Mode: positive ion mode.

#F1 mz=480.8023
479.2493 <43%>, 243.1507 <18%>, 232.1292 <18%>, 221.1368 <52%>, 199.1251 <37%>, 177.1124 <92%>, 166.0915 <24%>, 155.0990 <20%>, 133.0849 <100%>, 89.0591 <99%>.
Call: Low-mass fragments fit 89.0591 C4H9O2+. Possible markers: 89.0591 (polyethylene glycol unit). RT = 3.4 min

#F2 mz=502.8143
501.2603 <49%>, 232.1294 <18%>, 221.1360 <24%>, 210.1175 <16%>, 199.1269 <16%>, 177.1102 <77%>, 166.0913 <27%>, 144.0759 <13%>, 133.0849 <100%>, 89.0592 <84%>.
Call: Low-mass fragments fit 144.0759 C5H10N3O2+, 89.0592 C4H9O2+. Possible markers: 89.0592 (polyethylene glycol unit). RT = 3.4 min

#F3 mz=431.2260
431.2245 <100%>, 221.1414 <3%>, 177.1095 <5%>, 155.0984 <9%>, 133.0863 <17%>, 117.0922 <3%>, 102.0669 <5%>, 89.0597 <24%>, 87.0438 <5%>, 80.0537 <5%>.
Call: C19H36NaO9+; most likely C19H36O9 as [M+Na]+. No structure assigned. Another ion of the same compound would help confirm this. Confidence 0.86. RT = 3.7 min.
Fragment ions: m/z 133.0863 C6H13O3+ | m/z 89.0597 C4H9O2+ | m/z 87.0438 C4H7O2+

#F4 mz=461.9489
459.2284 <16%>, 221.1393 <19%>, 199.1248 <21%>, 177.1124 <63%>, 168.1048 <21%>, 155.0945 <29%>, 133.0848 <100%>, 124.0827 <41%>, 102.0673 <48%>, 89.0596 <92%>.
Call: Low-mass fragments fit 89.0596 C4H9O2+. Possible markers: 89.0596 (polyethylene glycol unit). RT = 3.7 min

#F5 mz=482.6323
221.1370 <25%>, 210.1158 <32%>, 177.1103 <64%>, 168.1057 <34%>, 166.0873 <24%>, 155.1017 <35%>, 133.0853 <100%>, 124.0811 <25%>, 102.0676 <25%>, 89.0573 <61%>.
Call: Not annotated. RT = 3.7 min

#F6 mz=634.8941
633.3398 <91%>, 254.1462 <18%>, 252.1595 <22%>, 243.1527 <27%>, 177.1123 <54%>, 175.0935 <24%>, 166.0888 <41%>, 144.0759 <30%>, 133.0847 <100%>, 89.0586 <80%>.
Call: Low-mass fragments fit 144.0759 C5H10N3O2+, 89.0586 C4H9O2+. Possible markers: 89.0586 (polyethylene glycol unit). RT = 3.6 min

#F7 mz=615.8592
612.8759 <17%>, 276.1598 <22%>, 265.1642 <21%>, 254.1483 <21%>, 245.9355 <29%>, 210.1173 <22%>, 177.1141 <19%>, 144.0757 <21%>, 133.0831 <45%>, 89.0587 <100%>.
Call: Low-mass fragments fit 144.0757 C5H10N3O2+, 89.0587 C4H9O2+. Possible markers: 89.0587 (polyethylene glycol unit). RT = 3.6 min

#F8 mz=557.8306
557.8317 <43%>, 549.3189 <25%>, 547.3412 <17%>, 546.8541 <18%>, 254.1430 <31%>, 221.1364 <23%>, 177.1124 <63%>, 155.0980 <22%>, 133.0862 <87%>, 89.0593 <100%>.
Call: Low-mass fragments fit 133.0862 C6H13O3+, 89.0593 C4H9O2+. Possible markers: 133.0862 (polyethylene glycol unit), 89.0593 (polyethylene glycol unit). RT = 3.5 min

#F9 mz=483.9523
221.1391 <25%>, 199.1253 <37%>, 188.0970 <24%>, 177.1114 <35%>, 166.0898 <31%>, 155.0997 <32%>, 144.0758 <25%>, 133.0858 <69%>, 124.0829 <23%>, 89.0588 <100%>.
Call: Low-mass fragments fit 144.0758 C5H10N3O2+, 89.0588 C4H9O2+. Possible markers: 89.0588 (polyethylene glycol unit). RT = 3.7 min

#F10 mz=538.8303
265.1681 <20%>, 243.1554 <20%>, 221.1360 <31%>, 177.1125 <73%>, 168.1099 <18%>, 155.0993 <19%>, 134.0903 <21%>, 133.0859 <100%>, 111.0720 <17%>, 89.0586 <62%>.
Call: Low-mass fragments fit 133.0859 C6H13O3+, 89.0586 C4H9O2+. Possible markers: 133.0859 (polyethylene glycol unit), 89.0586 (polyethylene glycol unit). RT = 3.5 min

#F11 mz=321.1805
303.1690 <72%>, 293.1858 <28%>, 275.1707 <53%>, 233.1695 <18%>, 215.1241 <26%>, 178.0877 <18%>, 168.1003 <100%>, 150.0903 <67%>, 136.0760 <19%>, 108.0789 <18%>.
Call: Mass differences fit H2O to 303.1690, CO to 293.1858. Low-mass fragments fit 136.0760 C8H10NO+. Possible markers: 136.0760 (tyrosine immonium). RT = 3.5 min

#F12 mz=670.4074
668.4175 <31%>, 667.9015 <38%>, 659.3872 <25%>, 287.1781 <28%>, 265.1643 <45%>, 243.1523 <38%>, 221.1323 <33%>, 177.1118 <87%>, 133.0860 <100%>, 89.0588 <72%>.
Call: Low-mass fragments fit 133.0860 C6H13O3+, 89.0588 C4H9O2+. Possible markers: 133.0860 (polyethylene glycol unit), 89.0588 (polyethylene glycol unit). RT = 3.7 min

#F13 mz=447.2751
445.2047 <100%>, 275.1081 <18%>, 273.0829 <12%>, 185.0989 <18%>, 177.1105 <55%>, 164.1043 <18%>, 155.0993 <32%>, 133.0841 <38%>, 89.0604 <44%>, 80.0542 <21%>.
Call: Best ion formula, uncertain: C26H39O6+. This scan alone may not settle the call. Some main peaks are unassigned, so the spectrum may be mixed. RT = 3.7 min

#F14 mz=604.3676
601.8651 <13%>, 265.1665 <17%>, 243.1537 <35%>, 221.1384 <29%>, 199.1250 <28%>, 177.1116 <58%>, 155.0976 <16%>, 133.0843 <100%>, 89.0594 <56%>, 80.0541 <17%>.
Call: Best ion formula, uncertain: C30H54NO11+. This scan alone may not settle the call. RT = 3.6 min

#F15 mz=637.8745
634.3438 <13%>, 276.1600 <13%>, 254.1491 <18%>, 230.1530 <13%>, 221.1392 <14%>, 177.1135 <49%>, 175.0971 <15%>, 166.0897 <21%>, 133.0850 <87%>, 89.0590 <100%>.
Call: Low-mass fragments fit 89.0590 C4H9O2+. Possible markers: 89.0590 (polyethylene glycol unit). RT = 3.6 min

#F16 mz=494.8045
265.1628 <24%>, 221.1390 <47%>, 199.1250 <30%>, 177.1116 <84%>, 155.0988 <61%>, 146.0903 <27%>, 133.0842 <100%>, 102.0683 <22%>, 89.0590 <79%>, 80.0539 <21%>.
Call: Low-mass fragments fit 89.0590 C4H9O2+. Possible markers: 89.0590 (polyethylene glycol unit). RT = 3.4 min

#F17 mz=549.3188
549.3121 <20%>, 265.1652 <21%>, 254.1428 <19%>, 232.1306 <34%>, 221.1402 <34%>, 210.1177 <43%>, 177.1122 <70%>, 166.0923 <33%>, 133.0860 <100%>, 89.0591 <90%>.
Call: Low-mass fragments fit 133.0860 C6H13O3+, 89.0591 C4H9O2+. Possible markers: 133.0860 (polyethylene glycol unit), 89.0591 (polyethylene glycol unit). RT = 3.5 min

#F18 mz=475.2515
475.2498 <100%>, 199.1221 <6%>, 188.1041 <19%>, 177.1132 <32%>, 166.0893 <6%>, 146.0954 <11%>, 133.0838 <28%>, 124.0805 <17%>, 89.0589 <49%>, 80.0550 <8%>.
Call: Best ion formula, uncertain: C21H40NaO10+. Another ion of the same compound would help confirm this. RT = 3.7 min

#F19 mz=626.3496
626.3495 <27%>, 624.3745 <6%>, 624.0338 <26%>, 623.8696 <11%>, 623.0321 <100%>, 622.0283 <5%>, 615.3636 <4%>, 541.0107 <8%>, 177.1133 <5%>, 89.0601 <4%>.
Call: Best ion formula, uncertain: C30H53NNaO11+. Another ion of the same compound would help confirm this. Some main peaks are unassigned, so the spectrum may be mixed. RT = 3.6 min

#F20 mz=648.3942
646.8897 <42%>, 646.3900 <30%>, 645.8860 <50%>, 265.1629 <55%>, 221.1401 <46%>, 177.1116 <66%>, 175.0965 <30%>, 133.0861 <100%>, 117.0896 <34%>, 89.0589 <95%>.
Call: Best ion formula, uncertain: C32H58NO12+. Confidence 0.57. RT = 3.7 min.
Fragment ions: m/z 265.1629 C12H25O6+ | m/z 221.1401 C13H19NO2+• | m/z 177.1116 C8H17O4+ | m/z 175.0965 C8H15O4+ | m/z 133.0861 C6H13O3+ | m/z 89.0589 C4H9O2+

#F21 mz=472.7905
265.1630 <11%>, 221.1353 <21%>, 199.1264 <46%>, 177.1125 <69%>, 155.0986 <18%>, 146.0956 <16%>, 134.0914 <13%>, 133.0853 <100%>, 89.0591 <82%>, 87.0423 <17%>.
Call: Low-mass fragments fit 146.0956 C10H12N+, 89.0591 C4H9O2+. Possible markers: 89.0591 (polyethylene glycol unit). RT = 3.4 min

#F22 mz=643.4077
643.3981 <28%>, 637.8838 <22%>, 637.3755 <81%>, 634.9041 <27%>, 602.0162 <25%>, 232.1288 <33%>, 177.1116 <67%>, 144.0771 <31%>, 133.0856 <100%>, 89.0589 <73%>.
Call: Low-mass fragments fit 89.0589 C4H9O2+. Possible markers: 89.0589 (polyethylene glycol unit). RT = 3.6 min

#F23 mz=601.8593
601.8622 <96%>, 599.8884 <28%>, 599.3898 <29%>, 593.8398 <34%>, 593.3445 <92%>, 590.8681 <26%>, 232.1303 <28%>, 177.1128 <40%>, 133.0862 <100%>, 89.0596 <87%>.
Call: Low-mass fragments fit 133.0862 C6H13O3+, 89.0596 C4H9O2+. Possible markers: 133.0862 (polyethylene glycol unit), 89.0596 (polyethylene glycol unit). RT = 3.6 min

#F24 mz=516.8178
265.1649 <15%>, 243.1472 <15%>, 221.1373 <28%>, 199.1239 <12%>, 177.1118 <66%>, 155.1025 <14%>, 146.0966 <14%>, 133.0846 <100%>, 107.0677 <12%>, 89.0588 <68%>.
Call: Low-mass fragments fit 146.0966 C10H12N+, 89.0588 C4H9O2+. Possible markers: 89.0588 (polyethylene glycol unit). RT = 3.5 min

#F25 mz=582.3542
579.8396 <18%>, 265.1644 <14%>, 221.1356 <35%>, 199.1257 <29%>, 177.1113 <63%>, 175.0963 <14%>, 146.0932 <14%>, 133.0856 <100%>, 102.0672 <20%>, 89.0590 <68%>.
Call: Low-mass fragments fit 89.0590 C4H9O2+. Possible markers: 89.0590 (polyethylene glycol unit). RT = 3.6 min

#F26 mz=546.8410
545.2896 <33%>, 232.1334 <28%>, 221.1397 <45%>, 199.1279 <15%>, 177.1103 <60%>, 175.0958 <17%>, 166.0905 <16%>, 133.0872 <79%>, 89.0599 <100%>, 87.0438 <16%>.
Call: Low-mass fragments fit 89.0599 C4H9O2+, 87.0438 C4H7O2+. Possible markers: 89.0599 (polyethylene glycol unit). RT = 3.5 min

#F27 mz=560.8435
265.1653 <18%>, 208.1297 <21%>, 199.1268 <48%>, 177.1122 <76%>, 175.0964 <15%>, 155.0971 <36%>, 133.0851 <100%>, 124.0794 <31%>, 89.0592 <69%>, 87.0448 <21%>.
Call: Low-mass fragments fit 89.0592 C4H9O2+, 87.0448 C4H7O2+. Possible markers: 89.0592 (polyethylene glycol unit). RT = 3.6 min

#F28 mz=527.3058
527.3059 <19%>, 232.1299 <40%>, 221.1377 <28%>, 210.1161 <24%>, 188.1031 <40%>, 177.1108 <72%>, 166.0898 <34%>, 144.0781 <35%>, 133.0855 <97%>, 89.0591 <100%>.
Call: Best ion formula, uncertain: C24H47O12+. This scan alone may not settle the call. Confidence 0.72. RT = 3.5 min.
Fragment ions: m/z 527.3059 C24H47O12+ precursor | m/z 221.1377 C10H21O5+ | m/z 177.1108 C8H17O4+ | m/z 133.0855 C6H13O3+ | m/z 89.0591 C4H9O2+

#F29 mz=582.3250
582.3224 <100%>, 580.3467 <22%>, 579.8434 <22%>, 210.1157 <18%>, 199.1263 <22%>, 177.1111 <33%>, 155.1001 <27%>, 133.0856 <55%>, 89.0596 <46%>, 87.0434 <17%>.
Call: Low-mass fragments fit 89.0596 C4H9O2+, 87.0434 C4H7O2+. Possible markers: 89.0596 (polyethylene glycol unit). RT = 3.6 min

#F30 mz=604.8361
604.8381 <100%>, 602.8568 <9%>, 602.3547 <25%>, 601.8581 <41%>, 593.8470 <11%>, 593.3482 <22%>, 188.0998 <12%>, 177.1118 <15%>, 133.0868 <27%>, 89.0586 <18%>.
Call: Low-mass fragments fit 89.0586 C4H9O2+. Possible markers: 89.0586 (polyethylene glycol unit). RT = 3.6 min

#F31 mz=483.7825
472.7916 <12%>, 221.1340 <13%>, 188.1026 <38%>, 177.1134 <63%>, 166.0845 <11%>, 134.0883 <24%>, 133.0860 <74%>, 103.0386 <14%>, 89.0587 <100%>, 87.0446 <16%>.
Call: Low-mass fragments fit 133.0860 C6H13O3+, 103.0386 C4H7O3+, 89.0587 C4H9O2+, 87.0446 C4H7O2+. Possible markers: 133.0860 (polyethylene glycol unit), 89.0587 (polyethylene glycol unit). RT = 3.4 min

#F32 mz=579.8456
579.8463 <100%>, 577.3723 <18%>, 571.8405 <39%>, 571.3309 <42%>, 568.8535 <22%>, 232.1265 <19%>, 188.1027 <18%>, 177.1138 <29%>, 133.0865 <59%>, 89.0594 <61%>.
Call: Low-mass fragments fit 133.0865 C6H13O3+, 89.0594 C4H9O2+. Possible markers: 133.0865 (polyethylene glycol unit), 89.0594 (polyethylene glycol unit). RT = 3.5 min

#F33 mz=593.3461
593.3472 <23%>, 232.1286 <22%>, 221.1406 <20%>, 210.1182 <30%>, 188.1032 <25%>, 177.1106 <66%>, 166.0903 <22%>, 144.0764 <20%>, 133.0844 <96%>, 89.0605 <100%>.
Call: Low-mass fragments fit 89.0605 C4H9O2+. Possible markers: 89.0605 (polyethylene glycol unit). RT = 3.6 min

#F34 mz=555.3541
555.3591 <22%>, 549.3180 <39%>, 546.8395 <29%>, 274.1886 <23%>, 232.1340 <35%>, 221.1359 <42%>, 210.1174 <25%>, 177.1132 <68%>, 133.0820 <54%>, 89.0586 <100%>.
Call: Best ion formula, uncertain: C30H51O9+. This scan alone may not settle the call. Some main peaks are unassigned, so the spectrum may be mixed. RT = 3.5 min

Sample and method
Sample origin: Homo sapiens
Instrument: maXis
Study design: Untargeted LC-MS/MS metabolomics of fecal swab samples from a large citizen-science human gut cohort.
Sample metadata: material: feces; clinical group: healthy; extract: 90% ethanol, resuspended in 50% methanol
Data set: AmericanGut3K dataset
